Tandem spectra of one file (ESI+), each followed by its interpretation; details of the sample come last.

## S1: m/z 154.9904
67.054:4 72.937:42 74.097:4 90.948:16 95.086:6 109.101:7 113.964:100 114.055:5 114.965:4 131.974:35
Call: Likely inorganic or metal-containing ion. Estimated probability 0.80. tR 137 s.

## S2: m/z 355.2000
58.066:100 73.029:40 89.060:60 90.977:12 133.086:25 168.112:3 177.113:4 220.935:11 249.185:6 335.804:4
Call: Low-mass fragments fit 89.060 C4H9O2+, 73.029 C3H5O2+, 58.066 C3H8N+. Commonly read as 89.060 (polyethylene glycol unit), though other structures fit. tR 137 s.

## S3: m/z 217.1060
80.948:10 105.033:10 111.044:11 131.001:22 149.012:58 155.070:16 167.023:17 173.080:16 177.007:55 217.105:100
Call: Best ion formula, uncertain: C9H14N4NaO+. This scan alone may not settle the call. Some main peaks are unassigned, so the spectrum may be mixed. tR 138 s.

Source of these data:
Species: Homo sapiens
MS platform: Q Exactive
Run type: standard
Extract: ethanol-water (9:1)
Method: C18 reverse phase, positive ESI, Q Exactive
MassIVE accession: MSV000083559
